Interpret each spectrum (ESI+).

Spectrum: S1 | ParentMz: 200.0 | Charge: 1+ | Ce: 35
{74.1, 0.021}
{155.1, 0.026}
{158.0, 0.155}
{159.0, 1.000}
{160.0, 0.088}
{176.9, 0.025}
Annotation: Likely inorganic or metal-containing ion. A better scan would help confirm this. Estimated probability 0.78. RT 131 s.

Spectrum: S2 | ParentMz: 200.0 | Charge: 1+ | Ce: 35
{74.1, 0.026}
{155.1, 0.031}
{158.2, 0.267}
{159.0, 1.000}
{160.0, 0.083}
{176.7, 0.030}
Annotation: Likely inorganic or metal-containing ion. A better scan would help confirm this. Estimated probability 0.78. RT 134 s.

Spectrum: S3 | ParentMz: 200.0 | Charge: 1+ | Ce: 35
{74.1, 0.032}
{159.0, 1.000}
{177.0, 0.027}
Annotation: Likely inorganic or metal-containing ion. A better scan would help confirm this. Estimated probability 0.78. RT 136 s.

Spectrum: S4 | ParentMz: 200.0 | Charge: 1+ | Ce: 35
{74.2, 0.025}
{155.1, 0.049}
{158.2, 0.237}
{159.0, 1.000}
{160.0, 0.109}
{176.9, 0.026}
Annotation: Likely inorganic or metal-containing ion. A better scan would help confirm this. Estimated probability 0.78. RT 138 s.

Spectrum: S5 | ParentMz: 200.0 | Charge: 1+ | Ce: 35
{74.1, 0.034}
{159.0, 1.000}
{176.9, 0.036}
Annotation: Likely inorganic or metal-containing ion. A better scan would help confirm this. Estimated probability 0.78. RT 141 s.

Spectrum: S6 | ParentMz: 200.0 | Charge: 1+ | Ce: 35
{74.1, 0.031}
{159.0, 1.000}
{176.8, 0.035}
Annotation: Likely inorganic or metal-containing ion. A better scan would help confirm this. Estimated probability 0.78. RT 149 s.

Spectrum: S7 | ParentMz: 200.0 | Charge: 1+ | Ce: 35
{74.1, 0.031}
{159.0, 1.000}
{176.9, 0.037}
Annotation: Likely inorganic or metal-containing ion. A better scan would help confirm this. Estimated probability 0.78. RT 152 s.

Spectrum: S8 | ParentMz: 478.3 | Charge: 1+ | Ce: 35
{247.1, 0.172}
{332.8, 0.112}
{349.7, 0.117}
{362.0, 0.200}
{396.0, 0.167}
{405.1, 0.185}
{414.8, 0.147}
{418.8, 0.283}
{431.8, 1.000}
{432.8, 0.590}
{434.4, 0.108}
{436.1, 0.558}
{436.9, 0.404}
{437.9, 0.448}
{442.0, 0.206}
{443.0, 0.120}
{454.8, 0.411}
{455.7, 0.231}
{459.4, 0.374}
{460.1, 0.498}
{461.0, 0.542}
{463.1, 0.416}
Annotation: Best ion formula, uncertain: C26H40NO7+. The call may need more than this one scan. RT 153 s.

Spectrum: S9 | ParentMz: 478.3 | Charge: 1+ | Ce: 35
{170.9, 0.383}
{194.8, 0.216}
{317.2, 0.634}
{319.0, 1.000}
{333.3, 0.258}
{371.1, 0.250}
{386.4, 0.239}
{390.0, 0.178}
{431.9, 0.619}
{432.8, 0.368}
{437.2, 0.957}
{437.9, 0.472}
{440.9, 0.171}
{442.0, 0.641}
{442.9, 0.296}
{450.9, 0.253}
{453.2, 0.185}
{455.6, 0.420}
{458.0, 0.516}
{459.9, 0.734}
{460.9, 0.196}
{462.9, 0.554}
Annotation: Best ion formula, uncertain: C26H40NO7+. The call may need more than this one scan. RT 158 s.

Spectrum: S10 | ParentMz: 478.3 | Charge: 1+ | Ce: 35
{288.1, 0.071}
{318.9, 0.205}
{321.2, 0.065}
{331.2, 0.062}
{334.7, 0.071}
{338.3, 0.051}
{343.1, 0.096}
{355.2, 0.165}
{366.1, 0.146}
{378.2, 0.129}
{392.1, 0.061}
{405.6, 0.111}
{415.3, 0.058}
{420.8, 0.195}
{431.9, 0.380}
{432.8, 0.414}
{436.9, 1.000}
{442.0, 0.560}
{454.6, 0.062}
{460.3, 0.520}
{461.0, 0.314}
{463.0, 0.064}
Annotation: Best ion formula, uncertain: C26H40NO7+. The call may need more than this one scan. RT 163 s.

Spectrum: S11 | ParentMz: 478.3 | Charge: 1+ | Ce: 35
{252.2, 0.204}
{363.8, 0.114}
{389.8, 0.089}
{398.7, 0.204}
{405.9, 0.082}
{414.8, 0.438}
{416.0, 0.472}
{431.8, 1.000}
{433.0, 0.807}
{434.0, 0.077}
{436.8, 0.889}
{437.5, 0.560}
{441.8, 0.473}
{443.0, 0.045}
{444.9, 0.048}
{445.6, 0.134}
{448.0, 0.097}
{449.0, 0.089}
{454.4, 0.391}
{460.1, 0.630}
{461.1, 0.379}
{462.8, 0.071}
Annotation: Best ion formula, uncertain: C26H40NO7+. The call may need more than this one scan. RT 170 s.

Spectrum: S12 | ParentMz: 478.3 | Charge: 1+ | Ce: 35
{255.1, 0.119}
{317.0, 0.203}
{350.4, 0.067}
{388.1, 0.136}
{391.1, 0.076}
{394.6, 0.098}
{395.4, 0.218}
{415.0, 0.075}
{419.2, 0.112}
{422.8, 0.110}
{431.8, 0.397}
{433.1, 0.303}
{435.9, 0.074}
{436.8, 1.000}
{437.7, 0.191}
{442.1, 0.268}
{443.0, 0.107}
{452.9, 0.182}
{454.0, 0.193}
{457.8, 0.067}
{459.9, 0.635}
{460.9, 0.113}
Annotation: Best ion formula, uncertain: C26H40NO7+. The call may need more than this one scan. RT 183 s.

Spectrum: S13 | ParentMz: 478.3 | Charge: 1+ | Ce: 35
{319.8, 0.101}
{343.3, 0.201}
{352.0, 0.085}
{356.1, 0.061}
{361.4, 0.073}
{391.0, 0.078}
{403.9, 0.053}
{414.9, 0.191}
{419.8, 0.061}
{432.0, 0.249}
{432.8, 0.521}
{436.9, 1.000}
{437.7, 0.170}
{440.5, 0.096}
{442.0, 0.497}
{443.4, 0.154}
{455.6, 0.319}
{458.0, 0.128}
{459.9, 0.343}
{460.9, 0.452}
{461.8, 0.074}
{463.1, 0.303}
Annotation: Best ion formula, uncertain: C26H40NO7+. The call may need more than this one scan. RT 188 s.

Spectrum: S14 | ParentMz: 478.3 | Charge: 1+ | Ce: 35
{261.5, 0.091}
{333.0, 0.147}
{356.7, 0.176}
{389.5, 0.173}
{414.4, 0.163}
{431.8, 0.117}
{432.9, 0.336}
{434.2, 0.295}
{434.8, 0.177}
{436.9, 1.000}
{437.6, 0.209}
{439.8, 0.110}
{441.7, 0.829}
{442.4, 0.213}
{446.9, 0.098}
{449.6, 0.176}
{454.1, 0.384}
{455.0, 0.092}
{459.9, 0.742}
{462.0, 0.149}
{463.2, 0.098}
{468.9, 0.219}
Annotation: Best ion formula, uncertain: C26H40NO7+. The call may need more than this one scan. RT 195 s.

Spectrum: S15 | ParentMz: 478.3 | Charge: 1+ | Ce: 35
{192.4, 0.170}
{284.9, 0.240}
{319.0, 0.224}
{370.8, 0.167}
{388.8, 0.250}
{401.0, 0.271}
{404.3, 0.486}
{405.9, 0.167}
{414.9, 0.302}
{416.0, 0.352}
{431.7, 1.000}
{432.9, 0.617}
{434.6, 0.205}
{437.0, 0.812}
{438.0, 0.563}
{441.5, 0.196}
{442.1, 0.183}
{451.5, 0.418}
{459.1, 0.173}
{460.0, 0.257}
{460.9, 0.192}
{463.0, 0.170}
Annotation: Best ion formula, uncertain: C26H40NO7+. The call may need more than this one scan. RT 201 s.

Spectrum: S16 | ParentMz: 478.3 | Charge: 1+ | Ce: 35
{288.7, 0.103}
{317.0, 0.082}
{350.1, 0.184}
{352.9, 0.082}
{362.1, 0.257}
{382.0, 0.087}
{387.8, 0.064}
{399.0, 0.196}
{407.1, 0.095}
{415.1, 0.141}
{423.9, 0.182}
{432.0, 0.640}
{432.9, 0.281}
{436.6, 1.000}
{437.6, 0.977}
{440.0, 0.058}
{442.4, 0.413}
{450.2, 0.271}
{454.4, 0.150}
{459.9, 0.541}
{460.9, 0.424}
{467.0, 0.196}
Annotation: Best ion formula, uncertain: C26H40NO7+. The call may need more than this one scan. RT 213 s.

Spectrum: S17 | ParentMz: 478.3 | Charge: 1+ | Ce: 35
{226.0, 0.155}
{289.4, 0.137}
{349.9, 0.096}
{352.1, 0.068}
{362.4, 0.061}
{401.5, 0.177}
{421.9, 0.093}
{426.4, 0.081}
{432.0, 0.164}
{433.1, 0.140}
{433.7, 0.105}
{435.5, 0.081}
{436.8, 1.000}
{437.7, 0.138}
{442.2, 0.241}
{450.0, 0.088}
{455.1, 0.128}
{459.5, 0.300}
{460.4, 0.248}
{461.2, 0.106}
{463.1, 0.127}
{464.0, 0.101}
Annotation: Best ion formula, uncertain: C26H40NO7+. The call may need more than this one scan. RT 224 s.

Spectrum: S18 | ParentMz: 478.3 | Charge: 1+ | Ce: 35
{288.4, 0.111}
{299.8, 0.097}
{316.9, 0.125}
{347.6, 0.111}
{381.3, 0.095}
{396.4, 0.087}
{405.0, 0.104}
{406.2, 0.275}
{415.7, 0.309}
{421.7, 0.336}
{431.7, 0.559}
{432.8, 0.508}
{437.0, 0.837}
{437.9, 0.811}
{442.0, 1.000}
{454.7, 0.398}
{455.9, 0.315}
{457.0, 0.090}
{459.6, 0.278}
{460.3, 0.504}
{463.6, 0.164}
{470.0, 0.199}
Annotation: Best ion formula, uncertain: C26H40NO7+. The call may need more than this one scan. RT 234 s.

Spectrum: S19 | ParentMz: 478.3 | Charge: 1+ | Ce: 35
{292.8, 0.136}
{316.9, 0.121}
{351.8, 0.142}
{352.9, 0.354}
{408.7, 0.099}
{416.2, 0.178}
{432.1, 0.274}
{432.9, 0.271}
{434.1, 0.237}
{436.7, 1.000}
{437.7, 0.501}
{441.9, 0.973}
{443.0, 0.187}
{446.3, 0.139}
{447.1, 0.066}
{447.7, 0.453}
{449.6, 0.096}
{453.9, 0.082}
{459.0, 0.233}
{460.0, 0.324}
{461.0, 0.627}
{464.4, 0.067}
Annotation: Best ion formula, uncertain: C26H40NO7+. The call may need more than this one scan. RT 236 s.

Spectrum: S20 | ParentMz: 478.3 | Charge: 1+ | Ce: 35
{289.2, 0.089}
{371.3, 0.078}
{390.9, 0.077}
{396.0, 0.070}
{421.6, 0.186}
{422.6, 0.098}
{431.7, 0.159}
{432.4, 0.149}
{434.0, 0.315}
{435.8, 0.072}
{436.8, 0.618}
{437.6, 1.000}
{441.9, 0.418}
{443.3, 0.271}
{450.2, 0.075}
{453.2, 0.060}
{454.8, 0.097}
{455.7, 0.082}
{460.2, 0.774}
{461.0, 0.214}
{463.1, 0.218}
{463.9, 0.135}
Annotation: Best ion formula, uncertain: C26H40NO7+. The call may need more than this one scan. RT 241 s.

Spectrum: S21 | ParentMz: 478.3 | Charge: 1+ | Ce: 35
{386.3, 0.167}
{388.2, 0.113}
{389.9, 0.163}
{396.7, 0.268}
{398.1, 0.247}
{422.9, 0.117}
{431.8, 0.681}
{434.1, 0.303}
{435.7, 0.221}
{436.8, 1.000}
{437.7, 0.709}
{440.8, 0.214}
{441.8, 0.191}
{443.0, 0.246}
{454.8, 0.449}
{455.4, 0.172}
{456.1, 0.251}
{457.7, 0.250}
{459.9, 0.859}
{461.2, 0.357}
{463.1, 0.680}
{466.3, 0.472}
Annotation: Best ion formula, uncertain: C26H40NO7+. The call may need more than this one scan. RT 247 s.

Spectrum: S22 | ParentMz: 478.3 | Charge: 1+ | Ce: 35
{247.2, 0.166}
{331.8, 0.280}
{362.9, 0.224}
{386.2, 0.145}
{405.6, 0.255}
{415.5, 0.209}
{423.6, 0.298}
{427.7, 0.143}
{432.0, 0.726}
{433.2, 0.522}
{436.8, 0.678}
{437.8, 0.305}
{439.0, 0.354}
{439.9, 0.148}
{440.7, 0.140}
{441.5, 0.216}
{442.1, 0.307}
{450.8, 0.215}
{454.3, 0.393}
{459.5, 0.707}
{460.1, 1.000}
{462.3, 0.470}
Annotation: Best ion formula, uncertain: C26H40NO7+. The call may need more than this one scan. RT 280 s.

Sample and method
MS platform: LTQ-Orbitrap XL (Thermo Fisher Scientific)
Sample metadata: a blank or control run
Study: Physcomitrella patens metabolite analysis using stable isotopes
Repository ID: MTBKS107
